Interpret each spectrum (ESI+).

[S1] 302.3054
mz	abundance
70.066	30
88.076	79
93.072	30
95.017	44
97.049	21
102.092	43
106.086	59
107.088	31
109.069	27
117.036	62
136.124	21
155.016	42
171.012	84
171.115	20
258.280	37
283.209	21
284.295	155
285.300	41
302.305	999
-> Ion C18H40NO2+, likely [M+H]+ of C18H39NO2; structure open. Retention time: 5.9 min.

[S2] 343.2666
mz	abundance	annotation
77.006	979	C2H5OS+
81.070	154	C6H9+
93.070	90	C7H9+
95.016	999	C2H7O2S+
95.086	307	C7H11+
96.017	64
107.085	64	C8H11+
109.101	173	C8H13+
113.027	140
117.037	274	C5H9OS+
121.031	70	C4H9O2S+
121.102	69	C9H13+
123.117	87	C9H15+
129.036	92	C6H9OS+
131.052	127	C6H11OS+
133.030	61
135.048	113	C5H11O2S+
141.074	60	C8H13S+
143.053	79	C7H11OS+
145.067	89	C7H13OS+ (C13H26O lost)
147.047	90	C6H11O2S+ (C14H28 lost)
157.069	99	C8H13OS+ (C12H26O lost)
159.084	83	C8H15OS+ (C12H24O lost)
171.085	78	C9H15OS+ (C11H24O lost)
173.100	71	C9H17OS+ (C11H22O lost)
255.177	65	C15H27OS+ (C5H12O lost)
259.174	107	C14H27O2S+ (C6H12 lost)
269.193	85	C16H29OS+ (C4H10O lost)
273.188	97	C15H29O2S+ (C5H10 lost)
287.204	157	C16H31O2S+ (C4H8 lost)
307.247	92	C20H35S+ (2 H2O lost)
323.241	291
324.243	101
325.256	367	C20H37OS+ (H2O lost)
326.261	90
341.251	90
-> Best ion formula, uncertain: C20H39O2S+. Retention time: 5.9 min.
Structure candidates for C20H38O2S [M+H]+, most likely first: CCCCCC=CCC=CCCCCCCCCS(=O)CCO (in silico) 0.10; other 0.90

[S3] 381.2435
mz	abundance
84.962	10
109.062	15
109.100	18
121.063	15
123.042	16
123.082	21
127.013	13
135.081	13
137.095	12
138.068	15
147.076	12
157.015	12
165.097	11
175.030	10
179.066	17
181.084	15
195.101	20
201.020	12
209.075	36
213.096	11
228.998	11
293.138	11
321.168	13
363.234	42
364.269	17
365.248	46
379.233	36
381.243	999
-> Best ion formula, uncertain: C25H33O3+. Retention time: 6.0 min.

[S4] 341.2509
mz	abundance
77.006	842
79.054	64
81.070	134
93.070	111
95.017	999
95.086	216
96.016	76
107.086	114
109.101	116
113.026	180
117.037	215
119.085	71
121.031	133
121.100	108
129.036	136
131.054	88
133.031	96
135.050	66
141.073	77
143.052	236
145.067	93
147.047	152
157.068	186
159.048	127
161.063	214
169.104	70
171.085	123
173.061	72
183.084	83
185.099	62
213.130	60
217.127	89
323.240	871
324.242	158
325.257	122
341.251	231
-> Mass differences fit H2O to 323.240. Candidate ion formulas, none certain: C20H37O2S+ 0.56. Under C20H37O2S+: fragments: 323.240 C20H35OS+, 217.127 C11H21O2S+, 213.130 C12H21OS+, 185.099 C10H17OS+, 183.084 C10H15OS+, 171.085 C9H15OS+, 169.104 C10H17S+, 161.063 C7H13O2S+, 159.048 C7H11O2S+, 157.068 C8H13OS+, 147.047 C6H11O2S+, 145.067 C7H13OS+, 143.052 C7H11OS+, 141.073 C8H13S+, 133.031 C5H9O2S+, 131.054 C6H11OS+, 129.036 C6H9OS+, 121.100 C9H13+, 121.031 C4H9O2S+, 119.085 C9H11+, 117.037 C5H9OS+, 109.101 C8H13+, 107.086 C8H11+, 95.086 C7H11+, 95.017 C2H7O2S+, 93.070 C7H9+, 81.070 C6H9+, 79.054 C6H7+, 77.006 C2H5OS+. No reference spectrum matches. Retention time: 6.0 min.

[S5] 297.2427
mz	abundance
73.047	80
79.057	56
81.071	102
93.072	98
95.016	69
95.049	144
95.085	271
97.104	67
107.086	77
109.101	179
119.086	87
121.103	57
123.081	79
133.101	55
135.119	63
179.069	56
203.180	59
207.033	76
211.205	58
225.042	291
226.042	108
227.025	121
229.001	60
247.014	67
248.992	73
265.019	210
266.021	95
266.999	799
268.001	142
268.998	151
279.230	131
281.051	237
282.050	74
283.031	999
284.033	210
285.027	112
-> Composition C18H33O3+; not identified further. A better scan would help confirm this. Some main peaks are unassigned, so the spectrum may be mixed. Retention time: 6.1 min.

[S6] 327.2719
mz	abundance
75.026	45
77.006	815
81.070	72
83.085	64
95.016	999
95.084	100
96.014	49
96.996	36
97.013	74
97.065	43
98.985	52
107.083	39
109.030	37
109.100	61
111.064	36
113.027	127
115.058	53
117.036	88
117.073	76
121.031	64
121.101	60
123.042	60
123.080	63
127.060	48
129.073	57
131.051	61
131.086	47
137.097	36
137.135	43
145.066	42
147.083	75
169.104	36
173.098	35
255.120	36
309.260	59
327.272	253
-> By mass alone: 83.085 C6H11+, 81.070 C6H9+. No confident formula. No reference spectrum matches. Retention time: 6.3 min.

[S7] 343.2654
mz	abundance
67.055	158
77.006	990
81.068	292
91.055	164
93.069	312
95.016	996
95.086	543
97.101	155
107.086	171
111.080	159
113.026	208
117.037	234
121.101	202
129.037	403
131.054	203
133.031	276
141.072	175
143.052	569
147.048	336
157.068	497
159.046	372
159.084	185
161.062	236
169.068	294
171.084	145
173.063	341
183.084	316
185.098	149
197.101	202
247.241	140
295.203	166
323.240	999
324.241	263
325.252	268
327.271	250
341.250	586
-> By mass alone: 121.101 C9H13+, 107.086 C8H11+, 97.101 C7H13+, 95.086 C7H11+, 91.055 C7H7+, 67.055 C5H7+. No confident formula. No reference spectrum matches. Retention time: 6.5 min.

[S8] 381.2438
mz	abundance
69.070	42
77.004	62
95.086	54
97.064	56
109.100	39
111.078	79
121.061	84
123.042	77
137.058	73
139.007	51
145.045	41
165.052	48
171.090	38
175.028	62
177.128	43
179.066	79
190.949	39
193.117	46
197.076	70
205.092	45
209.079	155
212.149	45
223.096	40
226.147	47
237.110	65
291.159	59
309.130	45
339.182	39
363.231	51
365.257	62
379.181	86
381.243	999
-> By mass alone: 95.086 C7H11+, 69.070 C5H9+. No confident formula. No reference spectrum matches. Retention time: 6.5 min.

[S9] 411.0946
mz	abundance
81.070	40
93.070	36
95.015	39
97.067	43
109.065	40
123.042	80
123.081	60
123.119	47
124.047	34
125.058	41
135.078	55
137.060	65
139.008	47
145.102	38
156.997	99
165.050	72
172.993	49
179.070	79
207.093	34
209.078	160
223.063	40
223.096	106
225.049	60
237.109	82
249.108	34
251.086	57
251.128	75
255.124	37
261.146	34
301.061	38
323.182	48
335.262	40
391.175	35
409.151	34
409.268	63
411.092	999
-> By mass alone: 145.102 C11H13+, 123.081 C8H11O+, 93.070 C7H9+, 81.070 C6H9+. No confident formula. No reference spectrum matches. Retention time: 6.9 min.

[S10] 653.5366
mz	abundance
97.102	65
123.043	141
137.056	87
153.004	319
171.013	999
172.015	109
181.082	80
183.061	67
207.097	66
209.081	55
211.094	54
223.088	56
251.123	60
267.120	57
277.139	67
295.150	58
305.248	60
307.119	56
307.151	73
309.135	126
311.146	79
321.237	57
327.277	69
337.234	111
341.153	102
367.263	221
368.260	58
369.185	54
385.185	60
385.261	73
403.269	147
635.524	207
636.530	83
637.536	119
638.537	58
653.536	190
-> Mass differences fit H2O to 635.524. By mass alone: 97.102 C7H13+. No confident formula. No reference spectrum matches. Retention time: 7.2 min.

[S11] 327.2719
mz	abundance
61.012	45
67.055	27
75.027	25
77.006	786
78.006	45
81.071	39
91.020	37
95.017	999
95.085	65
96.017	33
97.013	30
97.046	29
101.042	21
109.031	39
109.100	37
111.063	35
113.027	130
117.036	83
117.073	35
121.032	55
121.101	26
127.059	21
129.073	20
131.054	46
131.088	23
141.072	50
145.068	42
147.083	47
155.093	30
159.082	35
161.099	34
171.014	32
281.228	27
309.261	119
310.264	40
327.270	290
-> Mass differences fit H2O to 309.261. By mass alone: 95.085 C7H11+. No confident formula. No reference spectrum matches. Retention time: 7.2 min.

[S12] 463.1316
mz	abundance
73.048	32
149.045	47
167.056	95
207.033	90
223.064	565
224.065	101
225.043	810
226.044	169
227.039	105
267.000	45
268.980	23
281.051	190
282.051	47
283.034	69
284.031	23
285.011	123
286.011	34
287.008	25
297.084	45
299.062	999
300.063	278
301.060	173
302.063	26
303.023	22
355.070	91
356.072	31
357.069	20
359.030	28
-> No confident formula. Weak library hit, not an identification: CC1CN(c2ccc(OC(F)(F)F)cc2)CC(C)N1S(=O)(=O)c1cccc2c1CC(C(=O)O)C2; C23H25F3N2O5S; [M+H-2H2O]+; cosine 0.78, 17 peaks. Retention time: 7.6 min.

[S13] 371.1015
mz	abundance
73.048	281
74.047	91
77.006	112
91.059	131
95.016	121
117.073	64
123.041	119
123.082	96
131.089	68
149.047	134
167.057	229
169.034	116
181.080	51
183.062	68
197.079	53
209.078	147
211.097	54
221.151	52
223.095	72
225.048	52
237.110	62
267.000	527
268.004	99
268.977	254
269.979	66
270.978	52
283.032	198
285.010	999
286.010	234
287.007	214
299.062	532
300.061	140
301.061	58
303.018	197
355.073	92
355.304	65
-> Likely siloxane background ion. Retention time: 7.6 min.

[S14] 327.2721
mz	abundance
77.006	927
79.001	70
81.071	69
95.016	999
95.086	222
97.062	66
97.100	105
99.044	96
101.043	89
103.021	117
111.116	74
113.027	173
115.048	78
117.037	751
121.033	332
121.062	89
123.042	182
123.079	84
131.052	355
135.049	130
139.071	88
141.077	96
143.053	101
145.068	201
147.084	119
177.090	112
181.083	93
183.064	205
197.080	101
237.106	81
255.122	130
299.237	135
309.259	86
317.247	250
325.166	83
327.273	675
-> By mass alone: 111.116 C8H15+, 97.100 C7H13+, 95.086 C7H11+, 81.071 C6H9+. No confident formula. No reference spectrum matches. Retention time: 7.7 min.

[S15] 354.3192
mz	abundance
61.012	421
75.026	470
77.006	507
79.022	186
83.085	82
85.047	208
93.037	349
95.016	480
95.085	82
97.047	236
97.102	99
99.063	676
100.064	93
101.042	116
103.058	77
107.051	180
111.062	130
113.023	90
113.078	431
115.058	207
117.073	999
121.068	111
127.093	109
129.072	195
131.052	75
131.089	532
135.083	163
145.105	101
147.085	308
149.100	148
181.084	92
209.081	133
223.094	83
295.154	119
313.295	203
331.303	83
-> By mass alone: 113.023 C5H5O3+, 97.102 C7H13+, 95.085 C7H11+, 83.085 C6H11+. No confident formula. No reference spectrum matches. Retention time: 8.2 min.

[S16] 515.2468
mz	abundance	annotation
121.063	256
121.102	148	C9H13+
123.041	999
124.046	121
137.057	571
138.063	126
139.076	158	C8H11O2+
165.051	131
177.089	202
179.067	283
179.106	151
181.084	659
183.061	133
193.082	332
195.099	308
197.079	626
209.077	398
211.095	149	C7H11N6O2+
221.116	185
223.094	202
235.093	128
235.131	214
237.109	944
239.121	185
251.127	226
253.139	139
255.120	401
267.117	206
269.136	210
283.116	166
293.138	167
295.153	242
311.148	336
325.164	238
327.182	152
368.288	136
-> Best ion formula, uncertain: C21H35N6O9+. This spectrum alone may not be enough to confirm it. Retention time: 8.5 min.

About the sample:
Acquired on: maXis
Method: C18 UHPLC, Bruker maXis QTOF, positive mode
Run type: blank
Title: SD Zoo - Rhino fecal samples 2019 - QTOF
